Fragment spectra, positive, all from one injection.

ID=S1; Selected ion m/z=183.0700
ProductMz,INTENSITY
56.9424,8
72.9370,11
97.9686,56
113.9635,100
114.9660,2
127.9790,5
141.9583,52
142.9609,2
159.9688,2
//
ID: Likely iron adduct ion: FeC8H17N+. RT = 42 s

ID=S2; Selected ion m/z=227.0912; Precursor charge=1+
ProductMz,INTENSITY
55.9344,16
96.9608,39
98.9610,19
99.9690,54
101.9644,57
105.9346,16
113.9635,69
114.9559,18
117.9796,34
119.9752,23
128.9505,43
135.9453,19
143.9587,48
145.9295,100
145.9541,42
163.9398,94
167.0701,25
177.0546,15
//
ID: Likely formula C11H14O5 ([M+H]+, ion C11H15O5+). Some main peaks are unassigned, so the spectrum may be mixed. RT = 45 s

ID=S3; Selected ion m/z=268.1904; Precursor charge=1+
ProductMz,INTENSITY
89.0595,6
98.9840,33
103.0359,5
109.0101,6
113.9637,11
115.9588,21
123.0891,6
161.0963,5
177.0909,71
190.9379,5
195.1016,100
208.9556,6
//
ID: Composition C15H26NO3+; not identified further. Some main peaks are unassigned, so the spectrum may be mixed. RT = 48 s

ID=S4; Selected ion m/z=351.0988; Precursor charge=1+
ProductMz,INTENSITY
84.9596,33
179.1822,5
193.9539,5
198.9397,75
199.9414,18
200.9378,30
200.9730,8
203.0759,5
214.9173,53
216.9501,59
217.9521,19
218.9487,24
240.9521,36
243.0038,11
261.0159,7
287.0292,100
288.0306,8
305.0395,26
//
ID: Tentative composition C19H20KO4+. This ion alone may not settle the call. Some main peaks are unassigned, so the spectrum may be mixed. RT = 60 s

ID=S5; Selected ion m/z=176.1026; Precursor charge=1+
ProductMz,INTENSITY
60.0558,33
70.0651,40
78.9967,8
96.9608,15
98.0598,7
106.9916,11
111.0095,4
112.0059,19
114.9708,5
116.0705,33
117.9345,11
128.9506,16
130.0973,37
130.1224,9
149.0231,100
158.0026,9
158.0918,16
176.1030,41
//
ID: Likely formula C6H13N3O3 ([M+H]+, ion C6H14N3O3+). RT = 68 s

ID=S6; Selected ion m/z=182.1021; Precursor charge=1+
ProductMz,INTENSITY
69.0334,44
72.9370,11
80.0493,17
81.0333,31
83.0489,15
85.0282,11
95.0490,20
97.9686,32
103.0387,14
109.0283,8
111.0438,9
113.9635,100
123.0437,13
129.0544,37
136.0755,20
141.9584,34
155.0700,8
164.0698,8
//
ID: Likely formula C6H12O5 ([M+NH4]+, ion C6H16NO5+). RT = 75 s

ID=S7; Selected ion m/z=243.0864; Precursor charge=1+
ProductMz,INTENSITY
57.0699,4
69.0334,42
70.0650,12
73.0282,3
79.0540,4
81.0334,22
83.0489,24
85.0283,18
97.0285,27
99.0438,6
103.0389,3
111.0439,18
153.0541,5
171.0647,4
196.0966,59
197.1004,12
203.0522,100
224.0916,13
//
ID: Precursor loses C5H8O4 to 111.0439, C6H10O4 to 97.0285, C6H10O5 to 81.0334. By mass alone: 97.0285 C5H5O2+, 85.0283 C4H5O2+, 70.0650 C4H8N+. RT = 80 s

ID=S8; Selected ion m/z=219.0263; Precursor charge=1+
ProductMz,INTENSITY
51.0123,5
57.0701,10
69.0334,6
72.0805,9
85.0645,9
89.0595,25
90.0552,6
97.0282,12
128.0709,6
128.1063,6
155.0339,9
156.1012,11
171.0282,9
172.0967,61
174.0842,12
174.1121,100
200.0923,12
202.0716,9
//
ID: By mass alone: 90.0552 C3H8NO2+. RT = 81 s

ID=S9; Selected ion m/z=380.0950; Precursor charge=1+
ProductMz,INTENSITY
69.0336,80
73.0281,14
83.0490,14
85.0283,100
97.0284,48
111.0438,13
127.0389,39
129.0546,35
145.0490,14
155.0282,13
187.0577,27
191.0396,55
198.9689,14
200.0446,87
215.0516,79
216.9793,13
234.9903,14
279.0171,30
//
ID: By mass alone: 129.0546 C6H9O3+, 127.0389 C6H7O3+, 97.0284 C5H5O2+, 85.0283 C4H5O2+, 73.0281 C3H5O2+, 69.0336 C4H5O+. RT = 83 s

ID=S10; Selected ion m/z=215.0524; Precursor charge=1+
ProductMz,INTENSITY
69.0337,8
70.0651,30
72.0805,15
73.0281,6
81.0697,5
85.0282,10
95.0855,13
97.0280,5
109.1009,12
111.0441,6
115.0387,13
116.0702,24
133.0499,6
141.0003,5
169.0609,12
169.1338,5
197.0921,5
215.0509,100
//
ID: By mass alone: 115.0387 C5H7O3+, 85.0282 C4H5O2+, 73.0281 C3H5O2+, 69.0337 C4H5O+. RT = 84 s

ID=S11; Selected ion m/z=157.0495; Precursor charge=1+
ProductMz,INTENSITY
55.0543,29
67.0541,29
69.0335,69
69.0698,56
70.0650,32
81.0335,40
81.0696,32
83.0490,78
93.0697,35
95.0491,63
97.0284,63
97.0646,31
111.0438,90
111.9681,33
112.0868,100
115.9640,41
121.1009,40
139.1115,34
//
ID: Precursor loses CH2O2 to 111.0438, C2H4O2 to 97.0284, C2H2O3 to 83.0490. By mass alone: 97.0284 C5H5O2+, 81.0696 C6H9+, 81.0335 C5H5O+, 69.0698 C5H9+, 69.0335 C4H5O+, 67.0541 C5H7+, 55.0543 C4H7+. RT = 86 s

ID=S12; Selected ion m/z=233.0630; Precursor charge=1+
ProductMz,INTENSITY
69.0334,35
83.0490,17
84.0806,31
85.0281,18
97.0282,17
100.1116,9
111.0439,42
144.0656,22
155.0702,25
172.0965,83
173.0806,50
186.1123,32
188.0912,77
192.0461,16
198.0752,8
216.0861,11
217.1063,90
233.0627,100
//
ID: Unassigned. RT = 87 s

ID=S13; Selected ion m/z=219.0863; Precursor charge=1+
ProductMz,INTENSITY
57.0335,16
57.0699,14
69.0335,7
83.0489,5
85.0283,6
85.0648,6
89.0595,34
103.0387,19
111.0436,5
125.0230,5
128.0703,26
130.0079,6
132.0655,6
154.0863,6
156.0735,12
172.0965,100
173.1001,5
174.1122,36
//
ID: Tentative composition C9H15O6+. This ion alone may not settle the call. RT = 92 s

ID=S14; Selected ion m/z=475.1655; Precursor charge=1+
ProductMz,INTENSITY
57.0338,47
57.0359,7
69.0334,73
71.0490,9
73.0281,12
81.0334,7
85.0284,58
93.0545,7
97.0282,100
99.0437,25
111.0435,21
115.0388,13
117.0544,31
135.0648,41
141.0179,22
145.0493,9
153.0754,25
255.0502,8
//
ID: Likely formula C17H30O15 ([M+H]+, ion C17H31O15+). RT = 93 s.
Peaks:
57.0338 C3H5O+
69.0334 C4H5O+
71.0490 C4H7O+
73.0281 C3H5O2+
81.0334 C5H5O+
85.0284 C4H5O2+
93.0545 C3H9O3+
97.0282 C5H5O2+
99.0437 C5H7O2+
111.0435 C6H7O2+
115.0388 C5H7O3+
117.0544 C5H9O3+
135.0648 C5H11O4+
141.0179 C6H5O4+
145.0493 C6H9O4+
153.0754 C5H13O5+
255.0502 C11H11O7+

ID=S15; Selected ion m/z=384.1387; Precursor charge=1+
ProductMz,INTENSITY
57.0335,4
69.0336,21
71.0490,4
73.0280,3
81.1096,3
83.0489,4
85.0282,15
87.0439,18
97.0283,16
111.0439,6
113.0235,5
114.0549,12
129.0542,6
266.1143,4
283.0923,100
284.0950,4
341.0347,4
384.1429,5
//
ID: Candidate ion formulas, none certain: C16H22N3O8+ 0.08. By mass alone: 114.0549 C5H8NO2+, 87.0439 C4H7O2+, 85.0282 C4H5O2+, 69.0336 C4H5O+. RT = 94 s

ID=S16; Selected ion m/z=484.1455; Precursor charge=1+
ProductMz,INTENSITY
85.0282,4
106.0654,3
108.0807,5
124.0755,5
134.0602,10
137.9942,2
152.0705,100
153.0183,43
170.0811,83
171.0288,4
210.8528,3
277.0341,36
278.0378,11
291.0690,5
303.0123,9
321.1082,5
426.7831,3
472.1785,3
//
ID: Tentative composition C21H26NO12+. RT = 96 s.
Peaks:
108.0807 C7H10N+
124.0755 C7H10NO+
134.0602 C8H8NO+
152.0705 C8H10NO2+
153.0183 C7H5O4+
170.0811 C8H12NO3+
277.0341 C13H9O7+
291.0690 C11H15O9+

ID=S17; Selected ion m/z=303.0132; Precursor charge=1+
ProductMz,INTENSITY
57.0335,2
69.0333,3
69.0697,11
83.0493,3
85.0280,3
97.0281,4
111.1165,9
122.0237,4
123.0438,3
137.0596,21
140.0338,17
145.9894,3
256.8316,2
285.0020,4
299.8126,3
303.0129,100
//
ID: Precursor loses H2O to 285.0020. By mass alone: 140.0338 C6H6NO3+, 85.0280 C4H5O2+, 83.0493 C5H7O+, 69.0697 C5H9+, 57.0335 C3H5O+. RT = 100 s

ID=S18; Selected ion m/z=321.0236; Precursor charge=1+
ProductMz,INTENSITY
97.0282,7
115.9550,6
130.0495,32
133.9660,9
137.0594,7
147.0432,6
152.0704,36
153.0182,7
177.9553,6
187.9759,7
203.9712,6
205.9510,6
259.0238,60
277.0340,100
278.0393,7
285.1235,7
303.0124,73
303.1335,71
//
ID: Precursor loses H2O to 303.0124, CO2 to 277.0340. By mass alone: 130.0495 C5H8NO3+. RT = 100 s

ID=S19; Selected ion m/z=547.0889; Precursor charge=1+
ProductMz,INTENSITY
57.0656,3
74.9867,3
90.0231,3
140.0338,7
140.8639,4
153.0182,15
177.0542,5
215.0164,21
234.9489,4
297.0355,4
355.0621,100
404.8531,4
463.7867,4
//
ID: Tentative composition C19H24NaO17+. RT = 110 s.
Peaks:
153.0182 C7H5O4+
177.0542 C10H9O3+
215.0164 C6H8NaO7+
355.0621 C13H16NaO10+

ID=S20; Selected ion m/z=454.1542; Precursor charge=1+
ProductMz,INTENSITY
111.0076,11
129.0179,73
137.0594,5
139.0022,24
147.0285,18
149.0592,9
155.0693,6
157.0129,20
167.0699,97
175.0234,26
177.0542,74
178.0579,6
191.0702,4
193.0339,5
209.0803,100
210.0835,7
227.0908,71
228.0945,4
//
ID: Candidate ion formulas, none certain: C17H28NO13+ 0.84. If C17H28NO13+: fragments: 227.0908 C11H15O5+, 209.0803 C11H13O4+, 193.0339 C6H9O7+, 177.0542 C10H9O3+, 175.0234 C6H7O6+, 167.0699 C9H11O3+, 157.0129 C6H5O5+, 155.0693 C8H11O3+, 149.0592 C9H9O2+, 147.0285 C5H7O5+, 137.0594 C8H9O2+, 129.0179 C5H5O4+, 111.0076 C5H3O3+. RT = 111 s

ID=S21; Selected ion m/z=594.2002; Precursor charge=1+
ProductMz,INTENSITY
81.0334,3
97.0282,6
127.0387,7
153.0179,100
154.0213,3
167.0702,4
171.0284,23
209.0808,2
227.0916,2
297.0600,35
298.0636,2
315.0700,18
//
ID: Candidate ion formulas, none certain: C24H36NO16+ 0.58; C28H36NO11S+ 0.13. If right, neutral C24H32O16, [M+NH4]+. If C24H36NO16+: main product ions: 315.0700 C13H15O9+, 297.0600 C13H13O8+, 171.0284 C7H7O5+, 153.0179 C7H5O4+, 127.0387 C6H7O3+, 97.0282 C5H5O2+. RT = 111 s

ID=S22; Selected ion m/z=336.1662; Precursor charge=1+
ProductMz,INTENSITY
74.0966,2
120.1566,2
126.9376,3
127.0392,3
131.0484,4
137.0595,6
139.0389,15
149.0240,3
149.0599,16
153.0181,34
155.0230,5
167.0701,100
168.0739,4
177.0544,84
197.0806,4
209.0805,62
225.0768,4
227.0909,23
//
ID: No confident match or formula. RT = 113 s

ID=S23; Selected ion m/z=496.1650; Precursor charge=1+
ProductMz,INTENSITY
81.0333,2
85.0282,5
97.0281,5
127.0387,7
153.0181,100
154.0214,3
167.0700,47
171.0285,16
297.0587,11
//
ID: Likely formula C19H26O14 ([M+NH4]+, ion C19H30NO14+). RT = 118 s.
Peaks:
85.0282 C4H5O2+
97.0281 C5H5O2+
127.0387 C6H7O3+
153.0181 C7H5O4+
167.0700 C9H11O3+
171.0285 C7H7O5+

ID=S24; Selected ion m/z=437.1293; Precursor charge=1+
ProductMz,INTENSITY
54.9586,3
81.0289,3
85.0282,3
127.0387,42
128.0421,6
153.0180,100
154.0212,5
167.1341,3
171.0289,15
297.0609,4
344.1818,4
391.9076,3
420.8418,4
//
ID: Candidate ion formulas, none certain: C18H21N4O9+ 0.26. RT = 124 s

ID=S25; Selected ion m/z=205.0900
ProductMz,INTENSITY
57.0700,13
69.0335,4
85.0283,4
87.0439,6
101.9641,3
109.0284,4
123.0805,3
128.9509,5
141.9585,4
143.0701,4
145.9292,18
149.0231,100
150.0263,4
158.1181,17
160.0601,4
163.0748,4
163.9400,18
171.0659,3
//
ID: By mass alone: 87.0439 C4H7O2+, 57.0700 C4H9+. RT = 126 s

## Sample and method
Organisms in the study include: Bacteria, Fungi
Instrument: Q Exactive Plus
Preparation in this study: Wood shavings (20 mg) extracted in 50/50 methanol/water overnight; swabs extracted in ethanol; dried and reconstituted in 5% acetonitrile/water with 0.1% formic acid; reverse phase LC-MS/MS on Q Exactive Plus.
Extract: 50% methanol soak
Method: reverse phase LC-MS/MS, Q Exactive Plus
Material: wood shavings extract
Data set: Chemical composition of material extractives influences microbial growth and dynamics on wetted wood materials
Keywords: metabolomics, built environment, wood
MassIVE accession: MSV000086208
